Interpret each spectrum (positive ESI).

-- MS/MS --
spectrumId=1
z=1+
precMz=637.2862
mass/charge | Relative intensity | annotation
305.1126 | 100 | C15H17N2O5+
426.2034 | 74 | C23H28N3O5+
589.2652 | 64 | C32H37N4O7+ loss of CH4O2
452.1808 | 49 | C24H26N3O6+ loss of C9H15NO3
456.2132 | 44 | C24H30N3O6+ loss of C9H11NO3
607.2761 | 39 | C32H39N4O8+ loss of CH2O
164.0700 | 39 | C9H10NO2+
470.1915 | 33 | C24H28N3O7+ loss of C9H13NO2
468.1749 | 31 | C24H26N3O7+ loss of C9H15NO2
637.2847 | 27 | C33H41N4O9+ (precursor)
444.2119 | 25 | C23H30N3O6+ loss of C10H11NO3
181.0970 | 23 | C9H13N2O2+
450.1657 | 20 | C24H24N3O6+ loss of C9H17NO3
398.1696 | 17 | C21H24N3O5+
263.1012 | 15 | 
331.0912 | 14 | C16H15N2O6+
287.0557 | 14 | 
191.0813 | 13 | C10H11N2O2+
303.0495 | 12 | C15H11O7+
261.0873 | 12 | C13H13N2O4+
571.2534 | 11 | 
382.2135 | 10 | C22H28N3O3+
Assignment: Ion formula probably C33H41N4O9+. This scan alone may not settle the call. Confidence 0.77. tR 5.1 min.

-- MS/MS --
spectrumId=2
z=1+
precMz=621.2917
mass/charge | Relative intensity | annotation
621.2905 | 100 | C32H45O12+ (precursor)
591.2803 | 65 | C31H43O11+ loss of CH2O
452.1813 | 31 | 
482.1920 | 11 | 
334.8223 | 3 | 
408.1903 | 3 | 
545.2692 | 3 | 
334.8580 | 3 | 
Assignment: Likely formula C32H44O12 ([M+H]+, ion C32H45O12+). Likely class: Steroids and steroid derivatives. This scan alone may not settle the call. Confidence 0.87. tR 5.1 min.
Possible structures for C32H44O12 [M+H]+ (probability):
- 0.08 Lanceotoxin A, CC(=O)OC12CCC3C(CCC4(C)C(c5ccc(=O)oc5)CCC34O)C1(C=O)CCC(OC(=O)C(O)C(O)C(O)C(C)O)C2
- 0.05 CC(=O)OC1C(O)C(CO)OC(OC2CCC3(C=O)C4CCC5(C)C(c6ccc(=O)oc6)CCC5(O)C4CCC3(O)C2)C1O (in silico)
- 0.87 none of these

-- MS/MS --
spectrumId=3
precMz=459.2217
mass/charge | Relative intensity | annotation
211.1689 | 100 | C13H23O2+
193.1585 | 78 | C13H21O+
135.1167 | 56 | C10H15+
175.1479 | 36 | C13H19+
109.1013 | 29 | C8H13+
119.0856 | 23 | C9H11+
211.0964 | 10 | C11H15O4+
85.0289 | 9 | C4H5O2+
127.0390 | 8 | C6H7O3+
99.0807 | 7 | C6H11O+
133.1011 | 6 | C10H13+
145.0494 | 5 | C6H9O4+
121.1012 | 5 | C9H13+
95.0859 | 5 | C7H11+
137.0959 | 5 | C9H13O+
Assignment: [M+H]+ of C22H34O10; a weak lead is CC1=CC(=O)CC(C)(C)C1CCC(C)OC1OC(COC(=O)CC(=O)O)C(O)C(O)C1O or something close to it. Likely class: Fatty Acyls. Confidence 0.70. tR 5.1 min.
Possible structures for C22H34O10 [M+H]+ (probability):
- 0.70 CC1=CC(=O)CC(C)(C)C1CCC(C)OC1OC(COC(=O)CC(=O)O)C(O)C(O)C1O
- 0.30 none of these

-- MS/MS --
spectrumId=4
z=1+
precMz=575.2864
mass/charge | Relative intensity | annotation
438.2016 | 100 | C24H28N3O5+ loss of C8H11NO
408.1910 | 92 | C23H26N3O4+ loss of C9H13NO2
575.2855 | 78 | C32H39N4O6+ (precursor)
545.2749 | 22 | C31H37N4O5+ loss of CH2O
Assignment: Ion formula probably C32H39N4O6+. Confidence 0.63. tR 5.1 min.

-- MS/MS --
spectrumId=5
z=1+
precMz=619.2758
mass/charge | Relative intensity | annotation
482.1918 | 100 | C25H28N3O7+ loss of C8H11NO
452.1811 | 98 | C24H26N3O6+ loss of C9H13NO2
619.2756 | 82 | C33H39N4O8+ (precursor)
589.2648 | 19 | C32H37N4O7+ loss of CH2O
408.1914 | 16 | C23H26N3O4+
Assignment: Likely formula C33H38N4O8 ([M+H]+, ion C33H39N4O8+). Confidence 0.75. tR 5.1 min.

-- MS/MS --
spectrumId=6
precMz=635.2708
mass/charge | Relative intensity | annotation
456.2121 | 100 | C24H30N3O6+ loss of C9H9NO3
635.2700 | 88 | C33H39N4O9+ (precursor)
426.2018 | 46 | C23H28N3O5+
605.2590 | 16 | C32H37N4O8+ loss of CH2O
482.1922 | 10 | C25H28N3O7+ loss of C8H11NO2
382.2119 | 10 | C22H28N3O3+
498.1836 | 7 | 
122.0965 | 6 | C8H12N+
Assignment: Ion formula probably C33H39N4O9+. This scan alone may not settle the call. Confidence 0.76. tR 5.1 min.

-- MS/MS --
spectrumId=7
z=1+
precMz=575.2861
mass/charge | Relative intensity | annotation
438.2017 | 100 | C24H28N3O5+ loss of C8H11NO
408.1911 | 89 | C23H26N3O4+ loss of C9H13NO2
575.2856 | 85 | C32H39N4O6+ (precursor)
545.2753 | 21 | C31H37N4O5+ loss of CH2O
Assignment: Ion formula probably C32H39N4O6+. Confidence 0.63. tR 5.1 min.

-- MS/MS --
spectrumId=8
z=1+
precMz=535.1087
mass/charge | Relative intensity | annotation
287.0545 | 100 | C15H11O6+
85.0288 | 28 | C4H5O2+
127.0390 | 27 | C6H7O3+
145.0493 | 9 | C6H9O4+
159.0286 | 7 | C6H7O5+
69.0341 | 6 | C4H5O+
105.0185 | 5 | C3H5O4+
109.0286 | 5 | C6H5O2+
99.0444 | 5 | C5H7O2+
231.0498 | 5 | C9H11O7+
Assignment: [M+H]+ of C24H22O14; probably UNII-Y21Y84KXUM, O=C(O)CC(=O)OCC1OC(Oc2c(-c3ccc(O)cc3)oc3cc(O)cc(O)c3c2=O)C(O)C(O)C1O or a near isomer. Likely class: Flavonoids. Confidence 0.76. tR 5.1 min.
Possible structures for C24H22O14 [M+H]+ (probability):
- 0.76 UNII-Y21Y84KXUM, O=C(O)CC(=O)OCC1OC(Oc2c(-c3ccc(O)cc3)oc3cc(O)cc(O)c3c2=O)C(O)C(O)C1O
- 0.24 none of these

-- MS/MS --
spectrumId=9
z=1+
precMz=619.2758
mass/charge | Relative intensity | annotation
482.1915 | 100 | C25H28N3O7+ loss of C8H11NO
452.1811 | 86 | C24H26N3O6+ loss of C9H13NO2
619.2753 | 83 | C33H39N4O8+ (precursor)
589.2651 | 19 | C32H37N4O7+ loss of CH2O
408.1913 | 16 | C23H26N3O4+
Assignment: Likely formula C33H38N4O8 ([M+H]+, ion C33H39N4O8+). Confidence 0.75. tR 5.1 min.

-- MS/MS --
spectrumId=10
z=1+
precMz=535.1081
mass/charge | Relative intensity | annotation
287.0546 | 100 | C15H11O6+
127.0390 | 30 | C6H7O3+
85.0289 | 15 | C4H5O2+
231.0497 | 9 | C9H11O7+
69.0341 | 9 | C4H5O+
145.0494 | 6 | C6H9O4+
Assignment: [M+H]+ of C24H22O14; probably UNII-Y21Y84KXUM, O=C(O)CC(=O)OCC1OC(Oc2c(-c3ccc(O)cc3)oc3cc(O)cc(O)c3c2=O)C(O)C(O)C1O or a near isomer. Likely class: Flavonoids. Confidence 0.76. tR 5.2 min.
Possible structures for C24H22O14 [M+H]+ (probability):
- 0.76 UNII-Y21Y84KXUM, O=C(O)CC(=O)OCC1OC(Oc2c(-c3ccc(O)cc3)oc3cc(O)cc(O)c3c2=O)C(O)C(O)C1O
- 0.24 none of these

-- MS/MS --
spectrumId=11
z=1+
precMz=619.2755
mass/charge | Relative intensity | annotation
482.1916 | 100 | C25H28N3O7+ loss of C8H11NO
452.1811 | 55 | C24H26N3O6+ loss of C9H13NO2
619.2745 | 19 | C33H39N4O8+ (precursor)
408.1914 | 14 | C23H26N3O4+
589.2629 | 4 | 
Assignment: Likely formula C33H38N4O8 ([M+H]+, ion C33H39N4O8+). Confidence 0.75. tR 5.2 min.

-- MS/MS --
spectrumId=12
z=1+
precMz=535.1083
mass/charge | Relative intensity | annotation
287.0545 | 100 | C15H11O6+
127.0389 | 24 | C6H7O3+
85.0288 | 16 | C4H5O2+
69.0341 | 7 | C4H5O+
145.0493 | 7 | C6H9O4+
231.0495 | 6 | C9H11O7+
97.0287 | 5 | C5H5O2+
Assignment: [M+H]+ of C24H22O14; probably UNII-Y21Y84KXUM, O=C(O)CC(=O)OCC1OC(Oc2c(-c3ccc(O)cc3)oc3cc(O)cc(O)c3c2=O)C(O)C(O)C1O or a near isomer. Likely class: Flavonoids. Confidence 0.76. tR 5.2 min.
Possible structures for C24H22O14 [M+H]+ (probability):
- 0.76 UNII-Y21Y84KXUM, O=C(O)CC(=O)OCC1OC(Oc2c(-c3ccc(O)cc3)oc3cc(O)cc(O)c3c2=O)C(O)C(O)C1O
- 0.24 none of these

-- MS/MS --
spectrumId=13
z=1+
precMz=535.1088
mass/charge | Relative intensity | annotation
287.0545 | 100 | C15H11O6+
127.0389 | 24 | C6H7O3+
85.0288 | 18 | C4H5O2+
145.0494 | 7 | C6H9O4+
69.0341 | 7 | C4H5O+
231.0496 | 6 | C9H11O7+
159.0285 | 5 | C6H7O5+
99.0444 | 5 | C5H7O2+
97.0288 | 4 | C5H5O2+
Assignment: [M+H]+ of C24H22O14; probably UNII-Y21Y84KXUM, O=C(O)CC(=O)OCC1OC(Oc2c(-c3ccc(O)cc3)oc3cc(O)cc(O)c3c2=O)C(O)C(O)C1O or a near isomer. Likely class: Flavonoids. Confidence 0.76. tR 5.2 min.
Possible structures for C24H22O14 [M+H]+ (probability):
- 0.76 UNII-Y21Y84KXUM, O=C(O)CC(=O)OCC1OC(Oc2c(-c3ccc(O)cc3)oc3cc(O)cc(O)c3c2=O)C(O)C(O)C1O
- 0.24 none of these

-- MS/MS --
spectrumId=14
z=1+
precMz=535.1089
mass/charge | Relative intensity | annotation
287.0545 | 100 | C15H11O6+
127.0390 | 25 | C6H7O3+
85.0289 | 20 | C4H5O2+
145.0494 | 8 | C6H9O4+
69.0341 | 7 | C4H5O+
231.0499 | 6 | C9H11O7+
159.0285 | 5 | C6H7O5+
99.0444 | 4 | C5H7O2+
97.0287 | 4 | C5H5O2+
105.0185 | 4 | C3H5O4+
109.0286 | 4 | C6H5O2+
Assignment: [M+H]+ of C24H22O14; probably UNII-Y21Y84KXUM, O=C(O)CC(=O)OCC1OC(Oc2c(-c3ccc(O)cc3)oc3cc(O)cc(O)c3c2=O)C(O)C(O)C1O or a near isomer. Likely class: Flavonoids. Confidence 0.76. tR 5.2 min.
Possible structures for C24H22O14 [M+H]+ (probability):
- 0.76 UNII-Y21Y84KXUM, O=C(O)CC(=O)OCC1OC(Oc2c(-c3ccc(O)cc3)oc3cc(O)cc(O)c3c2=O)C(O)C(O)C1O
- 0.24 none of these

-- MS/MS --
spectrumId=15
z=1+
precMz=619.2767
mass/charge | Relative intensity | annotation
452.1809 | 100 | C24H26N3O6+ loss of C9H13NO2
482.1917 | 93 | C25H28N3O7+ loss of C8H11NO
619.2755 | 83 | C33H39N4O8+ (precursor)
589.2640 | 22 | C32H37N4O7+ loss of CH2O
408.1907 | 18 | C23H26N3O4+
406.1763 | 4 | C23H24N3O4+
Assignment: Likely formula C33H38N4O8 ([M+H]+, ion C33H39N4O8+). Confidence 0.75. tR 5.2 min.

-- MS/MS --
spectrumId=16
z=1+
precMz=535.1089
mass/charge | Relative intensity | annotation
287.0546 | 100 | C15H11O6+
127.0390 | 26 | C6H7O3+
85.0289 | 19 | C4H5O2+
145.0494 | 8 | C6H9O4+
69.0341 | 7 | C4H5O+
231.0497 | 6 | C9H11O7+
159.0285 | 6 | C6H7O5+
99.0444 | 4 | C5H7O2+
109.0286 | 4 | C6H5O2+
Assignment: [M+H]+ of C24H22O14; probably UNII-Y21Y84KXUM, O=C(O)CC(=O)OCC1OC(Oc2c(-c3ccc(O)cc3)oc3cc(O)cc(O)c3c2=O)C(O)C(O)C1O or a near isomer. Likely class: Flavonoids. Confidence 0.76. tR 5.2 min.
Possible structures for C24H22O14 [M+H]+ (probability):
- 0.76 UNII-Y21Y84KXUM, O=C(O)CC(=O)OCC1OC(Oc2c(-c3ccc(O)cc3)oc3cc(O)cc(O)c3c2=O)C(O)C(O)C1O
- 0.24 none of these

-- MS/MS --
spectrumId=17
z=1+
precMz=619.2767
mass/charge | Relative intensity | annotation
482.1916 | 100 | C25H28N3O7+ loss of C8H11NO
452.1809 | 95 | C24H26N3O6+ loss of C9H13NO2
619.2754 | 83 | C33H39N4O8+ (precursor)
589.2646 | 19 | C32H37N4O7+ loss of CH2O
408.1912 | 16 | C23H26N3O4+
Assignment: Likely formula C33H38N4O8 ([M+H]+, ion C33H39N4O8+). Confidence 0.75. tR 5.2 min.

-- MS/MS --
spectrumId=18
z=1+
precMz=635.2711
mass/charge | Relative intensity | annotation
456.2121 | 100 | C24H30N3O6+ loss of C9H9NO3
426.2015 | 59 | C23H28N3O5+
635.2697 | 42 | C33H39N4O9+ (precursor)
382.2117 | 20 | C22H28N3O3+
605.2603 | 8 | C32H37N4O8+ loss of CH2O
482.1939 | 8 | C25H28N3O7+ loss of C8H11NO2
587.2490 | 5 | C32H35N4O7+ loss of CH4O2
452.1807 | 4 | C24H26N3O6+ loss of C9H13NO3
Assignment: Ion formula probably C33H39N4O9+. This scan alone may not settle the call. Confidence 0.77. tR 5.2 min.

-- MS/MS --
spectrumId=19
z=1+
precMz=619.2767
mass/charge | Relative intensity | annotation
482.1914 | 100 | C25H28N3O7+ loss of C8H11NO
452.1808 | 94 | C24H26N3O6+ loss of C9H13NO2
619.2753 | 87 | C33H39N4O8+ (precursor)
589.2646 | 20 | C32H37N4O7+ loss of CH2O
408.1908 | 16 | C23H26N3O4+
Assignment: Likely formula C33H38N4O8 ([M+H]+, ion C33H39N4O8+). Confidence 0.75. tR 5.2 min.

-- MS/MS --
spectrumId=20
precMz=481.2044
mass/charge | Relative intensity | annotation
481.2040 | 100 | C22H34NaO10+ (precursor)
437.1414 | 43 | C19H26NaO10+ loss of C3H8
271.0419 | 23 | C9H12NaO8+
437.2134 | 21 | C21H34NaO8+ loss of CO2
233.0781 | 18 | C11H14NaO4+
227.0523 | 9 | C8H12NaO6+
395.1312 | 9 | C17H24NaO9+ loss of C5H10O
289.0525 | 3 | C9H14NaO9+ loss of C13H20O
381.1149 | 3 | C16H22NaO9+ loss of C6H12O
425.1048 | 3 | 
395.2005 | 3 | 
463.2282 | 2 | 
185.0415 | 2 | C6H10NaO5+
Assignment: Ion formula probably C22H34NaO10+. Confidence 0.58. tR 5.2 min.
Possible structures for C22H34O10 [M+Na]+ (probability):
- 0.18 CC1=CC(=O)CC(C)(C)C1CCC(C)OC1OC(COC(=O)CC(=O)O)C(O)C(O)C1O
- 0.82 none of these

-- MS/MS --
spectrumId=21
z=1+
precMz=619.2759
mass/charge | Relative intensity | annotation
452.1808 | 100 | C24H26N3O6+ loss of C9H13NO2
482.1915 | 100 | C25H28N3O7+ loss of C8H11NO
619.2762 | 98 | C33H39N4O8+ (precursor)
589.2631 | 19 | 
408.1915 | 14 | C23H26N3O4+
Assignment: Likely formula C33H38N4O8 ([M+H]+, ion C33H39N4O8+). Confidence 0.75. tR 5.3 min.

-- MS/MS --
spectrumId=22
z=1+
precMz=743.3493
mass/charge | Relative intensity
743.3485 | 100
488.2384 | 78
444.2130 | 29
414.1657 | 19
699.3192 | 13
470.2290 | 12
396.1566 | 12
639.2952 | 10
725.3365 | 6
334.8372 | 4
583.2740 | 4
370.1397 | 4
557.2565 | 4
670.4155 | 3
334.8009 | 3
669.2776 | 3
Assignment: Tentative formulas, best first: C37H51N4O12+ (75% of fragment height). tR 5.3 min.

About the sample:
Species: Dryopteris
Instrument: Orbitrap Fusion
Material: stem
Setting: botanical garden, adult live plants
Project: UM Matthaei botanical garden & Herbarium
